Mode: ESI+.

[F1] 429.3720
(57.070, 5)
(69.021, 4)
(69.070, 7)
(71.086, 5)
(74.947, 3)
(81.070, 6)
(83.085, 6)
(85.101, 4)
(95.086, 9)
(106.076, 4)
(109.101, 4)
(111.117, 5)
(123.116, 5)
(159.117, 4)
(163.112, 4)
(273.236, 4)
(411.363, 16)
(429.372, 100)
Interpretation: Ion formula C29H49O2+; adduct and structure open. Class: Steroids and steroid derivatives. A better scan would help confirm this. (p = 0.97). It comes off at 3 s.
Fragment ions: 57.070: C4H9+ | 69.070: C5H9+ | 71.086: C5H11+ | 81.070: C6H9+ | 83.085: C6H11+ | 85.101: C6H13+ | 95.086: C7H11+ | 109.101: C8H13+ | 111.117: C8H15+ | 123.116: C9H15+ | 159.117: C12H15+ | 163.112: C11H15O+ | 411.363: C29H47O+ (loss of H2O) | 429.372: C29H49O2+ precursor

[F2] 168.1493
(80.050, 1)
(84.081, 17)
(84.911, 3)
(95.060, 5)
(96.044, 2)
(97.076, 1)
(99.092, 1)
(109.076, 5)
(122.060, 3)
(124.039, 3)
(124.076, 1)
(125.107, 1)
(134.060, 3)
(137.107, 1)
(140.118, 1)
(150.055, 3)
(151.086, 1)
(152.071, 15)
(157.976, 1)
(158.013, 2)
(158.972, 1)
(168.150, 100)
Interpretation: Likely formula C9H17N3 ([M+H]+, ion C9H18N3+). It comes off at 15 s.

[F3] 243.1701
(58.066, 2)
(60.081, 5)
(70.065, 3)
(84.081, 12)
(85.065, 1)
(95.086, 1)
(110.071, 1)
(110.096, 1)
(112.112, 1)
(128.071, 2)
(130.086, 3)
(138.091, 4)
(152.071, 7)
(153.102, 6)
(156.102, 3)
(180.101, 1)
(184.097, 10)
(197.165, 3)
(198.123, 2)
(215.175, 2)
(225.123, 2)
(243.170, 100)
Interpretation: Ion formula probably C12H23N2O3+. (p = 0.78). It comes off at 16 s.
Fragment ions: 58.066: C3H8N+ (loss of C9H15NO3) | 60.081: C3H10N+ (loss of C9H13NO3) | 70.065: C4H8N+ (loss of C8H15NO3) | 84.081: C5H10N+ (loss of C7H13NO3) | 85.065: C5H9O+ (loss of C7H14N2O2) | 95.086: C7H11+ (loss of C5H12N2O3) | 110.096: C7H12N+ (loss of C5H11NO3) | 112.112: C7H14N+ (loss of C5H9NO3) | 128.071: C6H10NO2+ (loss of C6H13NO) | 130.086: C6H12NO2+ (loss of C6H11NO) | 138.091: C8H12NO+ (loss of C4H11NO2) | 153.102: C8H13N2O+ (loss of C4H10O2) | 156.102: C8H14NO2+ (loss of C4H9NO) | 180.101: C10H14NO2+ (loss of C2H9NO) | 184.097: C9H14NO3+ (loss of C3H9N) | 197.165: C11H21N2O+ (loss of CH2O2) | 215.175: C11H23N2O2+ (loss of CO) | 243.170: C12H23N2O3+ precursor

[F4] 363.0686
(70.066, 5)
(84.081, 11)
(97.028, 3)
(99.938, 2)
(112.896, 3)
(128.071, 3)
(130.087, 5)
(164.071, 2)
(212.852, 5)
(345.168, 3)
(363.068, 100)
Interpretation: [M+H]+ of C15H20Cl2N2O2S, probably O=S(=O)(c1cccc(Cl)c1Cl)N(CC1CCCNC1)C1CC1. (p = 0.70). It comes off at 17 s.
Fragment ions: 70.066: C4H8N+ | 84.081: C5H10N+ tetrahydropyridinium (piperidine type) | 97.028: C5H5O2+ | 128.071: C6H10NO2+ | 130.087: C6H12NO2+ | 164.071: C9H10NO2+ (loss of C6H11Cl2NS) | 363.068: C15H21Cl2N2O2S+ precursor
Possible structures for C15H20Cl2N2O2S [M+H]+ (probability): O=S(=O)(c1cccc(Cl)c1Cl)N(CC1CCCNC1)C1CC1: 70% | not listed: 30%

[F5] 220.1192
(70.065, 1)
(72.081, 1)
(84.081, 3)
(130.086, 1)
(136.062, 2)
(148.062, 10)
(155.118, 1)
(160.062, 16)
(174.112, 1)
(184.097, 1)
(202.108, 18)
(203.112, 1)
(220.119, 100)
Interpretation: [M+H]+ of C10H13N5O, probably Zeatin, CC(=CCNc1nc[nH]c2ncnc1-2)CO. (p = 0.84). It comes off at 18 s.
Fragment ions: 70.065: C4H8N+ (loss of C6H6N4O) | 72.081: C4H10N+ (loss of C6H4N4O) | 84.081: C5H10N+ (loss of C5H4N4O) | 136.062: C5H6N5+ protonated adenine | 148.062: C6H6N5+ from *CNc1nc[nH]c2ncnc1-2 | 160.062: C7H6N5+ (loss of C3H8O) | 202.108: C10H12N5+ (loss of H2O) | 220.119: C10H14N5O+ precursor
Possible structures for C10H13N5O [M+H]+ (probability): Zeatin, CC(=CCNc1nc[nH]c2ncnc1-2)CO: 84% | not listed: 16%

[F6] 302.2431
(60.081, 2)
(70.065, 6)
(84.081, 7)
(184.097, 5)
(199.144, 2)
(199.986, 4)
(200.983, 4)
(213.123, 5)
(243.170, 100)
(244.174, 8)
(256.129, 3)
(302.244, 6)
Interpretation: Ion formula probably C15H32N3O3+. (p = 0.64). It comes off at 18 s.
Fragment ions: 70.065: C4H8N+ | 84.081: C5H10N+ | 243.170: C12H23N2O3+ (loss of C3H9N) | 302.244: C15H32N3O3+ precursor

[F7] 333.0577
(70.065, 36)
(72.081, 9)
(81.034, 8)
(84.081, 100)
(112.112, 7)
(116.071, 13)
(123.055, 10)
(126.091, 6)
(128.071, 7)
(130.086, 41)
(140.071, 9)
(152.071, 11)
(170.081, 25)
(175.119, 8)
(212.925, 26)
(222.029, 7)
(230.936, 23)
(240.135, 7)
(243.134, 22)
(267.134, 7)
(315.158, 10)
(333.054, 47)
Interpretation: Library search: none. Formula: undetermined. Fragments with one fitting formula: 170.081 C8H12NO3+, 140.071 C7H10NO2+, 130.086 C6H12NO2+, 128.071 C6H10NO2+, 126.091 C7H12NO+, 123.055 C6H7N2O+, 116.071 C5H10NO2+, 112.112 C7H14N+, 84.081 C5H10N+, 81.034 C5H5O+, 72.081 C4H10N+, 70.065 C4H8N+. Commonly read as 84.081 (lysine or pipecolate immonium), 70.065 (proline immonium), though other structures fit. It comes off at 19 s.

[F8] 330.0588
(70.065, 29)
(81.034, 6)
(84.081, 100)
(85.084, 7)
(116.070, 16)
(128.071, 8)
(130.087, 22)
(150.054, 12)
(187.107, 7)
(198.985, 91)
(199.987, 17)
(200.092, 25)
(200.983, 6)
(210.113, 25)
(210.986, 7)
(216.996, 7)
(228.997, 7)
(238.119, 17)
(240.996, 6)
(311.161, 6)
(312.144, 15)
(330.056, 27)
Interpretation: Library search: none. Formula: undetermined. Fragments with one fitting formula: 130.087 C6H12NO2+, 128.071 C6H10NO2+, 116.070 C5H10NO2+, 84.081 C5H10N+, 81.034 C5H5O+, 70.065 C4H8N+. Commonly read as 84.081 (lysine or pipecolate immonium), 70.065 (proline immonium), though other structures fit. It comes off at 20 s.

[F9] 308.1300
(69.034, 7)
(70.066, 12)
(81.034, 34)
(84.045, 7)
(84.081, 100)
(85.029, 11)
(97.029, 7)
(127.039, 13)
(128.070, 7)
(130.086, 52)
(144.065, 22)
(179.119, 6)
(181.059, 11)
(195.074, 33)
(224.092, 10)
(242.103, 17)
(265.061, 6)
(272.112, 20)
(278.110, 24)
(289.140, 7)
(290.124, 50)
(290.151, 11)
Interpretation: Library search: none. Formula: undetermined. Fragments with one fitting formula: 144.065 C6H10NO3+, 130.086 C6H12NO2+, 128.070 C6H10NO2+, 127.039 C6H7O3+, 97.029 C5H5O2+, 85.029 C4H5O2+, 84.081 C5H10N+, 84.045 C4H6NO+, 81.034 C5H5O+, 70.066 C4H8N+, 69.034 C4H5O+. Commonly read as 84.081 (lysine or pipecolate immonium), though other structures fit. It comes off at 20 s.

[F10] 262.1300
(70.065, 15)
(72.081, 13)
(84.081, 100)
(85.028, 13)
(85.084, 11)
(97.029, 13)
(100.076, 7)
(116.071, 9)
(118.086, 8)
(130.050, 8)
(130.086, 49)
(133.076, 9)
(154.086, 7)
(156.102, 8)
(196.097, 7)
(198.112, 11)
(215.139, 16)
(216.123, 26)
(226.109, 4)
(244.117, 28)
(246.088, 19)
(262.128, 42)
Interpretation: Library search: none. Formula: undetermined. Fragments with one fitting formula: 156.102 C8H14NO2+, 154.086 C8H12NO2+, 133.076 C8H9N2+, 130.086 C6H12NO2+, 130.050 C5H8NO3+, 118.086 C5H12NO2+, 116.071 C5H10NO2+, 100.076 C5H10NO+, 97.029 C5H5O2+, 85.028 C4H5O2+, 84.081 C5H10N+, 72.081 C4H10N+, 70.065 C4H8N+. Commonly read as 84.081 (lysine or pipecolate immonium), though other structures fit. It comes off at 20 s.

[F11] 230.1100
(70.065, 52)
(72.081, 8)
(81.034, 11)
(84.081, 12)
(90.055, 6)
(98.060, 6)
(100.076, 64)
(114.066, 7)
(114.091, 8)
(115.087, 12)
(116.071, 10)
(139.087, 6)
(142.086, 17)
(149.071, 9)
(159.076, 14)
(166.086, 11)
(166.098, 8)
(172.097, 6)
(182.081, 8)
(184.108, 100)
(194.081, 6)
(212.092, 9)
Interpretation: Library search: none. Formula: undetermined. Fragments with one fitting formula: 116.071 C5H10NO2+, 115.087 C5H11N2O+, 100.076 C5H10NO+, 90.055 C3H8NO2+, 72.081 C4H10N+, 70.065 C4H8N+. Commonly read as 70.065 (proline immonium), though other structures fit. It comes off at 21 s.

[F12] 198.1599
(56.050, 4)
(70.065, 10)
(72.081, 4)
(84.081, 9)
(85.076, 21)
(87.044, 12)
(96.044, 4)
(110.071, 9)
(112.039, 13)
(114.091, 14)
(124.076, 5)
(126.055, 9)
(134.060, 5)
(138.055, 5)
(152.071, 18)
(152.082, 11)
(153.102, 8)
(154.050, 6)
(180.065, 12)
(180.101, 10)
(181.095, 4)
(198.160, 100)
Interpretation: Ion formula probably C10H20N3O+. This spectrum alone may not be enough to confirm it. It comes off at 22 s.

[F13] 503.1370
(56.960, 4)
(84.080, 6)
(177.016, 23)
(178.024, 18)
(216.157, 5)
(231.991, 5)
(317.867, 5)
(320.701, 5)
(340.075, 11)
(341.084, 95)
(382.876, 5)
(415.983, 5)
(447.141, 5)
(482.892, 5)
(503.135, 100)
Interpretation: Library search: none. Formula: undetermined. Precursor loses C6H10O5 to 341.084. Fragments with one fitting formula: 84.080 C5H10N+. It comes off at 26 s.

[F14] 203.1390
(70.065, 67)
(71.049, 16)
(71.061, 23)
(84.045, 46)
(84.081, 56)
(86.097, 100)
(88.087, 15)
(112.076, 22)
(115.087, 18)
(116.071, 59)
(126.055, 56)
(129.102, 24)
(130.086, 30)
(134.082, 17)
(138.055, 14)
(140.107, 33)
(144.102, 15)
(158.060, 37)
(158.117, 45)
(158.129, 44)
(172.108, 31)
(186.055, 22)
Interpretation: Ion formula probably C9H19N2O3+. (p = 0.83). It comes off at 26 s.
Fragment ions: 70.065: C4H8N+ (loss of C5H11NO3) | 71.049: C4H7O+ (loss of C5H12N2O2) | 71.061: C3H7N2+ (loss of C6H12O3) | 84.045: C4H6NO+ (loss of C5H13NO2) | 84.081: C5H10N+ (loss of C4H9NO3) | 86.097: C5H12N+ (loss of C4H7NO3) | 112.076: C6H10NO+ (loss of C3H9NO2) | 115.087: C5H11N2O+ (loss of C4H8O2) | 116.071: C5H10NO2+ (loss of C4H9NO) | 126.055: C6H8NO2+ (loss of C3H11NO) | 129.102: C6H13N2O+ (loss of C3H6O2) | 130.086: C6H12NO2+ (loss of C3H7NO) | 134.082: C5H12NO3+ (loss of C4H7N) | 140.107: C8H14NO+ (loss of CH5NO2) | 144.102: C7H14NO2+ (loss of C2H5NO) | 158.117: C8H16NO2+ (loss of CH3NO)

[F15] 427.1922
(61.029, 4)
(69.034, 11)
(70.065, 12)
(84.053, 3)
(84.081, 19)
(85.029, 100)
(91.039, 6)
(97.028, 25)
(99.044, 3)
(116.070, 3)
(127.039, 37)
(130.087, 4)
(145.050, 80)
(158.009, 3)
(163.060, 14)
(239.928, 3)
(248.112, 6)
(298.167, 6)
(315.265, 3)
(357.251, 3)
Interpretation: [M+NH4]+ of C16H27NO11; a weak lead is Linustatin, CC(C)(C#N)OC1OC(COC2OC(CO)C(O)C(O)C2O)C(O)C(O)C1O or something close to it. (p = 0.52). It comes off at 26 s.
Fragment ions: 69.034: C4H5O+ | 70.065: C4H8N+ | 84.081: C5H10N+ | 85.029: C4H5O2+ | 91.039: C3H7O3+ | 97.028: C5H5O2+ | 127.039: C6H7O3+ | 130.087: C6H12NO2+ | 145.050: C6H9O4+ | 163.060: C6H11O5+ | 248.112: C10H18NO6+ (loss of C6H13NO5)
Possible structures for C16H27NO11 [M+NH4]+ (probability): Linustatin, CC(C)(C#N)OC1OC(COC2OC(CO)C(O)C(O)C2O)C(O)C(O)C1O: 41% | CC(C)(C#N)OC1OC(CO)C(OC2OC(CO)C(O)C(O)C2O)C(O)C1O (in silico): 3% | not listed: 56%

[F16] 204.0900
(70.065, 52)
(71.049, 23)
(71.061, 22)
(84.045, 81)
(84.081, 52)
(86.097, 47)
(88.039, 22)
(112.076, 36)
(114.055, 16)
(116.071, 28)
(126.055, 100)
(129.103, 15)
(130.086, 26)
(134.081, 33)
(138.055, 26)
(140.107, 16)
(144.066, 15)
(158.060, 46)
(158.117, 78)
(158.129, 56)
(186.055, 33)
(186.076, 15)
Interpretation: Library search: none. Formula: undetermined. Fragments with one fitting formula: 140.107 C8H14NO+, 138.055 C7H8NO2+, 129.103 C6H13N2O+, 112.076 C6H10NO+, 86.097 C5H12N+, 84.081 C5H10N+, 84.045 C4H6NO+, 71.061 C3H7N2+, 71.049 C4H7O+, 70.065 C4H8N+. Commonly read as 86.097 (leucine or isoleucine immonium), 84.081 (lysine or pipecolate immonium), 84.045 (glutamate or glutamine fragment), though other structures fit. It comes off at 26 s.

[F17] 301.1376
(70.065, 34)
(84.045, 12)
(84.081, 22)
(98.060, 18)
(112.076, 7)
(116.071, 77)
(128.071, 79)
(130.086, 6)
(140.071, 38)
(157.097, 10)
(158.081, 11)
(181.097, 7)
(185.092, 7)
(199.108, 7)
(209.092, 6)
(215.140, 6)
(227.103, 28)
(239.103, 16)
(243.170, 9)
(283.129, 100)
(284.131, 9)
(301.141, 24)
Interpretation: Likely formula C13H20N2O6 ([M+H]+, ion C13H21N2O6+). (p = 0.81). It comes off at 29 s.
Fragment ions: 70.065: C4H8N+ | 84.045: C4H6NO+ | 84.081: C5H10N+ | 98.060: C5H8NO+ | 112.076: C6H10NO+ (loss of C7H11NO5) | 116.071: C5H10NO2+ (loss of C8H11NO4) | 128.071: C6H10NO2+ (loss of C7H11NO4) | 130.086: C6H12NO2+ (loss of C7H9NO4) | 140.071: C7H10NO2+ (loss of C6H11NO4) | 157.097: C7H13N2O2+ (loss of C6H8O4) | 158.081: C7H12NO3+ (loss of C6H9NO3) | 181.097: C9H13N2O2+ (loss of C4H8O4) | 185.092: C8H13N2O3+ (loss of C5H8O3) | 199.108: C9H15N2O3+ (loss of C4H6O3) | 209.092: C10H13N2O3+ (loss of C3H8O3) | 215.140: C10H19N2O3+ (loss of C3H2O3) | 227.103: C10H15N2O4+ (loss of C3H6O2) | 239.103: C11H15N2O4+ (loss of C2H6O2) | 283.129: C13H19N2O5+ (loss of H2O) | 301.141: C13H21N2O6+ precursor

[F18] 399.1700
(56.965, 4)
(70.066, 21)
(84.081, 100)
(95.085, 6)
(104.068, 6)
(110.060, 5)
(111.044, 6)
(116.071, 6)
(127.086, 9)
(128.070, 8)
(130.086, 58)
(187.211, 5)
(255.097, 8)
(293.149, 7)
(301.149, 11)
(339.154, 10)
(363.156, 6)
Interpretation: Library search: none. Formula: undetermined. Fragments with one fitting formula: 130.086 C6H12NO2+, 128.070 C6H10NO2+, 127.086 C6H11N2O+, 116.071 C5H10NO2+, 111.044 C6H7O2+, 95.085 C7H11+, 84.081 C5H10N+, 70.066 C4H8N+. Commonly read as 84.081 (lysine or pipecolate immonium), 70.066 (proline immonium), though other structures fit. It comes off at 29 s.

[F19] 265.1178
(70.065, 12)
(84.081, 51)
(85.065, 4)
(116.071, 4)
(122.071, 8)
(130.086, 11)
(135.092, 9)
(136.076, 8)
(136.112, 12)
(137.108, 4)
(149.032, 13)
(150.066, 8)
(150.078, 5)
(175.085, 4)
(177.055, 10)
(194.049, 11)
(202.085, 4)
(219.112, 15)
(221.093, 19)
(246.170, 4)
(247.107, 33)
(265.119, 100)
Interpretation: Likely formula C13H16N2O4 ([M+H]+, ion C13H17N2O4+). (p = 0.84). It comes off at 29 s.
Fragment ions: 70.065: C4H8N+ (loss of C9H9NO4) | 84.081: C5H10N+ (loss of C8H7NO4) | 85.065: C5H9O+ (loss of C8H8N2O3) | 116.071: C5H10NO2+ (loss of C8H7NO2) | 130.086: C6H12NO2+ (loss of C7H5NO2) | 135.092: C8H11N2+ (loss of C5H6O4) | 136.076: C8H10NO+ (loss of C5H7NO3) | 136.112: C9H14N+ (loss of C4H3NO4) | 137.108: C8H13N2+ (loss of C5H4O4) | 177.055: C10H9O3+ (loss of C3H8N2O) | 202.085: C12H12NO2+ (loss of CH5NO2) | 219.112: C12H15N2O2+ (loss of CH2O2) | 221.093: C11H13N2O3+ (loss of C2H4O) | 265.119: C13H17N2O4+ precursor

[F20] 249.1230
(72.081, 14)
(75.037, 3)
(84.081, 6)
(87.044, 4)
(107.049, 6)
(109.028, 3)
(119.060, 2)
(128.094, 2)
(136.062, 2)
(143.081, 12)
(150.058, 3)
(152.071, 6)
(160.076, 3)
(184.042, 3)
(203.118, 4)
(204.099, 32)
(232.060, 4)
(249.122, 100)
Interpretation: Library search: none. Formula: undetermined. Precursor loses CH2O2 to 203.118. Fragments with one fitting formula: 152.071 C8H10NO2+, 143.081 C6H11N2O2+, 119.060 C7H7N2+, 109.028 C6H5O2+, 107.049 C7H7O+, 87.044 C4H7O2+, 84.081 C5H10N+, 72.081 C4H10N+. Commonly read as 84.081 (lysine or pipecolate immonium), though other structures fit. It comes off at 32 s.

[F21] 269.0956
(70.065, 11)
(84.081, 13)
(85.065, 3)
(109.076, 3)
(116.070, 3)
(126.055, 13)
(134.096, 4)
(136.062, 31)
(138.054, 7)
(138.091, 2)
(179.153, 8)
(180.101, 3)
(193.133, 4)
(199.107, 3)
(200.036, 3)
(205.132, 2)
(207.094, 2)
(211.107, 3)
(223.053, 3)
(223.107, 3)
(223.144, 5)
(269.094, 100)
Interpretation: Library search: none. Formula: undetermined. Fragments with one fitting formula: 138.091 C8H12NO+, 116.070 C5H10NO2+, 109.076 C6H9N2+, 85.065 C5H9O+, 84.081 C5H10N+, 70.065 C4H8N+. Commonly read as 84.081 (lysine or pipecolate immonium), 70.065 (proline immonium), though other structures fit. It comes off at 33 s.

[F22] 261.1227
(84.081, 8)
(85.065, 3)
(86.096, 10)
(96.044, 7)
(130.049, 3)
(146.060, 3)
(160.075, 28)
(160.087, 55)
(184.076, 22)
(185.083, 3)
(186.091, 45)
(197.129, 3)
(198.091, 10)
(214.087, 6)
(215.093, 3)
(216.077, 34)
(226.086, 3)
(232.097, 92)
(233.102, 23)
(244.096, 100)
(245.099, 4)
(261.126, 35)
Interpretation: Likely formula C14H16N2O3 ([M+H]+, ion C14H17N2O3+). (p = 0.86). It comes off at 34 s.
Fragment ions: 84.081: C5H10N+ (loss of C9H7NO3) | 86.096: C5H12N+ (loss of C9H5NO3) | 96.044: C5H6NO+ (loss of C9H11NO2) | 160.075: C10H10NO+ (loss of C4H7NO2) | 184.076: C12H10NO+ (loss of C2H7NO2) | 186.091: C12H12NO+ (loss of C2H5NO2) | 198.091: C13H12NO+ (loss of CH5NO2) | 214.087: C13H12NO2+ (loss of CH5NO) | 232.097: C13H14NO3+ (loss of CH3N) | 244.096: C14H14NO3+ (loss of NH3) | 261.126: C14H17N2O3+ precursor
Possible structures for C14H16N2O3 [M+H]+ (probability): O=C(O)CCC1NCCc2c1[nH]c1ccc(O)cc21 (in silico): 11% | not listed: 89%

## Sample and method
Species: Homo sapiens
Instrument: Q Exactive
Run details: time: visit 1; method: C18 reverse phase, positive mode, Q Exactive; material: stool; treatment: sleep restriction/sleep loss; extract: ethanol-water (9:1)
Study: ONR Primary - Stool
Repository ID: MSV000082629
